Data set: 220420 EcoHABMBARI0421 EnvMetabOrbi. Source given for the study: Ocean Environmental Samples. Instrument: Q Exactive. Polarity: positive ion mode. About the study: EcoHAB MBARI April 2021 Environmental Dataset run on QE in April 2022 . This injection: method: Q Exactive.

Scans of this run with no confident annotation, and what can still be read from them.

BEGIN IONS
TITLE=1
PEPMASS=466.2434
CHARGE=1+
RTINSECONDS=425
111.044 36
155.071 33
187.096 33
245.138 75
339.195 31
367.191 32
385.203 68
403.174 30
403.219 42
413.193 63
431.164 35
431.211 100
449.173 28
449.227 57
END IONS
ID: The ion is C24H36NO8+.

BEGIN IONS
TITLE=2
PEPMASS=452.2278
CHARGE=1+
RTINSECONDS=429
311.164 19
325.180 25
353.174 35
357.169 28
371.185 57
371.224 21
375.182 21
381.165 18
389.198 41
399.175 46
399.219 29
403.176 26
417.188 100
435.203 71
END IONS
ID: Neutral losses: NH3 to 435.203. Likely formula C23H30O8 ([M+NH4]+, ion C23H34NO8+).

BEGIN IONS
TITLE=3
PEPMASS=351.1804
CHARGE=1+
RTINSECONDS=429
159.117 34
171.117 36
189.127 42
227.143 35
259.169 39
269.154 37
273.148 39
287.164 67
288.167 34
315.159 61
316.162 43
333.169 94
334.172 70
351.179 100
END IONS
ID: Neutral losses: H2O to 333.169, 2 H2O to 315.159, CH2O2 + H2O to 287.164, C6H10O5 to 189.127. Likely formula C19H26O6 ([M+H]+, ion C19H27O6+).

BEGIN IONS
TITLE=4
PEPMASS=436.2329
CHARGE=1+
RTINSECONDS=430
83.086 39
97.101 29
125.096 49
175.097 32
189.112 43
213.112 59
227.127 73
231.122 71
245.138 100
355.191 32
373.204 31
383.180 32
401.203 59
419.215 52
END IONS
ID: Likely formula C23H30O7 ([M+NH4]+, ion C23H34NO7+).

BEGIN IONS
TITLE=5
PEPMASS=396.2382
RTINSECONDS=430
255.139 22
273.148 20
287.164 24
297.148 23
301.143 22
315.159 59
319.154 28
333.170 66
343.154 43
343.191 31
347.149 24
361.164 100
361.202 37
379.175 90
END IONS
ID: Neutral losses: H2O + NH3 to 361.202. Likely formula C21H30O6 ([M+NH4]+, ion C21H34NO6+).

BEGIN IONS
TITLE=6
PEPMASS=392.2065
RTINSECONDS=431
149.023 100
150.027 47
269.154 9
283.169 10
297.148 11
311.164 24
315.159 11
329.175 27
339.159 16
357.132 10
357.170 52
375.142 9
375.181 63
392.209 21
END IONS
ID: Neutral losses: NH3 to 375.181, H2O + NH3 to 357.170. Likely formula C21H26O6 ([M+NH4]+, ion C21H30NO6+).

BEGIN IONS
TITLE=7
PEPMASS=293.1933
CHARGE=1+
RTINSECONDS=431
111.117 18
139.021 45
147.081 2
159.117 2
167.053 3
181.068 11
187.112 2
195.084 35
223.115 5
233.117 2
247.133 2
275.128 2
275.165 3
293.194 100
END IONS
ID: The ion is C18H29OS+. A better scan would help confirm this.

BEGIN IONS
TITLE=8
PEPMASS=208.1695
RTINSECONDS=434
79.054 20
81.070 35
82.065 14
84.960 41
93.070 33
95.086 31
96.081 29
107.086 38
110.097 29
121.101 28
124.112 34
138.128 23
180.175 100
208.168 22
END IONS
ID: Neutral losses: CO to 180.175. Ion formula probably C13H22NO+.
Structure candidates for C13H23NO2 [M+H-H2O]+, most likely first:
12-cyanododecanoic acid, N#CCCCCCCCCCCCC(=O)O 0.12
not listed 0.88

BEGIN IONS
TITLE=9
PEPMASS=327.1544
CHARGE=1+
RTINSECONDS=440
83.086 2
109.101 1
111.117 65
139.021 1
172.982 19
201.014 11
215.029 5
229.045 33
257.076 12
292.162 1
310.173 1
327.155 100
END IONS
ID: Fragments with one fitting formula: 111.117 C8H15+. Tentative formulas, best first: C17H28O2PS+, score 0.25.

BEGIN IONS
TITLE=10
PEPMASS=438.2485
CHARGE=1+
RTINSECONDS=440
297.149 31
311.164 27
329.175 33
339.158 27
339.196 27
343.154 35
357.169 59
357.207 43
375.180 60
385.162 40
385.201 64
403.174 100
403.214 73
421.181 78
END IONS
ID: The ion is C23H36NO7+.

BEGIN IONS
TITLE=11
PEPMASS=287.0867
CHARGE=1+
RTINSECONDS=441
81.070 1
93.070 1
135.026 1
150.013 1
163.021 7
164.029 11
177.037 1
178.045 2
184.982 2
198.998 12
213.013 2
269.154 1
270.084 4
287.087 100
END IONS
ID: Fragments with one fitting formula: 93.070 C7H9+, 81.070 C6H9+. Tentative formulas, best first: C14H20ClO2S+, score 0.11.

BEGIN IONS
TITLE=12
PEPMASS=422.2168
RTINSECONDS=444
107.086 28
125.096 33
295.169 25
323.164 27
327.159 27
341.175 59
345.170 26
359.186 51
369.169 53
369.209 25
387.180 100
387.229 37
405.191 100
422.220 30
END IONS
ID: Neutral losses: NH3 to 405.191, H2O + NH3 to 387.180. Likely formula C22H28O7 ([M+NH4]+, ion C22H32NO7+).

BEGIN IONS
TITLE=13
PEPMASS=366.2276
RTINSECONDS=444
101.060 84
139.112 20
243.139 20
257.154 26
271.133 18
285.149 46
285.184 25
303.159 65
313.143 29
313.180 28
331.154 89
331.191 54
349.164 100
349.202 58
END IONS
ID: Neutral losses: NH3 to 349.202, H2O + NH3 to 331.191. Likely formula C20H28O5 ([M+NH4]+, ion C20H32NO5+).

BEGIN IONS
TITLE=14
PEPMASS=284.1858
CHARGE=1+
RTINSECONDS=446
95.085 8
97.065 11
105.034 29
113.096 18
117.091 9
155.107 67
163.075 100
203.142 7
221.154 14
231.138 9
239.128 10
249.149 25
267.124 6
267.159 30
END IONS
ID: Neutral losses: NH3 to 267.159, H2O + NH3 to 249.149, C2H7N to 239.128. Likely formula C15H22O4 ([M+NH4]+, ion C15H26NO4+).

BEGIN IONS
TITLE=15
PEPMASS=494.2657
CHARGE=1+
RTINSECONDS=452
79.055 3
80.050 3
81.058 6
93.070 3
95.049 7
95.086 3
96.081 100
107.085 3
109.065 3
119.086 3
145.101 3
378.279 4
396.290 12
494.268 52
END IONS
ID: Neutral losses: H3PO4 to 396.290. Fragments with one fitting formula: 96.081 C6H10N+, 95.049 C6H7O+.

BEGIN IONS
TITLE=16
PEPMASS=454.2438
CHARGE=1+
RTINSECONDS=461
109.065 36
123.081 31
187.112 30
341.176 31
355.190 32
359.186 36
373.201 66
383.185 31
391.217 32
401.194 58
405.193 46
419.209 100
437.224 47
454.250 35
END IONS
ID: Likely formula C23H32O8 ([M+NH4]+, ion C23H36NO8+).

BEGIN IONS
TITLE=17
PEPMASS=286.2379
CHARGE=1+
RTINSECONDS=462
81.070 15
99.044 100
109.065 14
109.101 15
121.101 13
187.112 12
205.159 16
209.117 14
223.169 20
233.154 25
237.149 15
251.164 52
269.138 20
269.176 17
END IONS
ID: Likely formula C16H28O3 ([M+NH4]+, ion C16H32NO3+).

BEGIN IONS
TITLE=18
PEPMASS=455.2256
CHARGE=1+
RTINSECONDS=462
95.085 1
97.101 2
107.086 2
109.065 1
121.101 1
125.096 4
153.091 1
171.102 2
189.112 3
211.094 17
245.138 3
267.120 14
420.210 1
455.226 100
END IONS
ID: Ion formula probably C21H36NaO9+.

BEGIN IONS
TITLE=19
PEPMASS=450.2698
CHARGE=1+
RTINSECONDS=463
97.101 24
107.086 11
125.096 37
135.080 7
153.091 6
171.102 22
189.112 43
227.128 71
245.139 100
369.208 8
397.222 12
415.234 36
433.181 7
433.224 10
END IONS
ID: Neutral losses: H2O + NH3 to 415.234. Ion formula probably C21H40NO9+.

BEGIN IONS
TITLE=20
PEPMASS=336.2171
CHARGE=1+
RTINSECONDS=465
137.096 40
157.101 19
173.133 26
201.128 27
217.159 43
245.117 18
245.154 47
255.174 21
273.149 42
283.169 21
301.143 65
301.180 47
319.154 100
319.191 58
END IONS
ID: Neutral losses: NH3 to 319.191, H2O + NH3 to 301.180, C3H9NO2 to 245.154. Likely formula C19H26O4 ([M+NH4]+, ion C19H30NO4+).

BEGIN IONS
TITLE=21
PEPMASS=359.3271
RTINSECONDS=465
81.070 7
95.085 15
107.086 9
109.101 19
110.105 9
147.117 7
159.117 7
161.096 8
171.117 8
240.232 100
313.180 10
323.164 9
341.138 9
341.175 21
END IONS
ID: Likely formula C20H43N2O3 ([M]+, ion C20H43N2O3+).
Structure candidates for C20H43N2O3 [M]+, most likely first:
CCCCCCCCCCCC(=O)NCCC[N+](C)(C)CC(O)CO 0.53
not listed 0.47

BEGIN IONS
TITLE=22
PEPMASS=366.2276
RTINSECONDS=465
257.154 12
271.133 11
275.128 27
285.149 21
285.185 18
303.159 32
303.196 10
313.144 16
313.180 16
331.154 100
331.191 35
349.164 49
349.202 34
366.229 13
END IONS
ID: Neutral losses: NH3 to 349.202, H2O + NH3 to 331.191. Likely formula C20H28O5 ([M+NH4]+, ion C20H32NO5+).

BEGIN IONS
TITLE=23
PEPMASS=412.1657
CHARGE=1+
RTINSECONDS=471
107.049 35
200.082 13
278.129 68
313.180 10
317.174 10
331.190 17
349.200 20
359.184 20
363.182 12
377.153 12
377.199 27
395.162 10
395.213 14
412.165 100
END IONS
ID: [M+H]+ of C25H21N3O3; probably Coelenteramide, O=C(Cc1ccc(O)cc1)Nc1ncc(-c2ccc(O)cc2)nc1Cc1ccccc1 or a near isomer.

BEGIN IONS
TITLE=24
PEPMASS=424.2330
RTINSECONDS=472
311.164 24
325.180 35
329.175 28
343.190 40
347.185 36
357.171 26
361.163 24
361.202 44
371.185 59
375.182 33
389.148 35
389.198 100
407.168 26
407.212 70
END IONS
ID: Likely formula C22H30O7 ([M+NH4]+, ion C22H34NO7+).

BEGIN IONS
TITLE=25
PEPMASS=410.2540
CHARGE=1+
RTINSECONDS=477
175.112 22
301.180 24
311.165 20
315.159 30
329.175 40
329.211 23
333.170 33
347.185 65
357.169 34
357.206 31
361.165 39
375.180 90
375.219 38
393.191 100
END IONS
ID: Likely formula C22H32O6 ([M+NH4]+, ion C22H36NO6+).

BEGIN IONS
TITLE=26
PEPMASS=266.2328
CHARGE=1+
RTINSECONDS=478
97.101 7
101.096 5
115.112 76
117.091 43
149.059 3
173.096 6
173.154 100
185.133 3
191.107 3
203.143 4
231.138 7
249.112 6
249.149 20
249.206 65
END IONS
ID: Neutral losses: NH3 to 249.206. [M+NH4]+ of C13H28O4; best candidate, uncertain: Tri(propylene glycol) butyl ether, CCCCOCC(C)OCC(C)OCC(C)O. Class: Organooxygen compounds.
Structure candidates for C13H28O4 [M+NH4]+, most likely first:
Tri(propylene glycol) butyl ether, CCCCOCC(C)OCC(C)OCC(C)O 0.69
3-[3-(3-butoxypropoxy)propoxy]propan-1-ol, CCCCOCCCOCCCOCCCO 0.08
not listed 0.23

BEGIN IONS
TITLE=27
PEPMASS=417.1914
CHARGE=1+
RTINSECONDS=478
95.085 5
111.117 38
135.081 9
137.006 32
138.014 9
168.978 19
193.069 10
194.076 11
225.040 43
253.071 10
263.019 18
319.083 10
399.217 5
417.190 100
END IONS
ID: Fragments with one fitting formula: 135.081 C9H11O+, 111.117 C8H15+, 95.085 C7H11+.

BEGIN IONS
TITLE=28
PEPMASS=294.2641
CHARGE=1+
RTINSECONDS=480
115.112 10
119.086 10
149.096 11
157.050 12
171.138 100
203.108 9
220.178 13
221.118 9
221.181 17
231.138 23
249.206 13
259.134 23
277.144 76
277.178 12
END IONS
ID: Neutral losses: C2H7N to 249.206.

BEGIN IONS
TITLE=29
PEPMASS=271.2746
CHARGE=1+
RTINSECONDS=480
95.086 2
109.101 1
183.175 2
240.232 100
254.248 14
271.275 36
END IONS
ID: Neutral losses: NH3 to 254.248, CH5N to 240.232. Tentatively N-[3-(methylamino)propyl]dodecanamide, CCCCCCCCCCCC(=O)NCCCNC or a related isomer (C16H34N2O, [M+H]+).
Structure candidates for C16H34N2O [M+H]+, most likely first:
N-[3-(methylamino)propyl]dodecanamide, CCCCCCCCCCCC(=O)NCCCNC 0.67
not listed 0.33
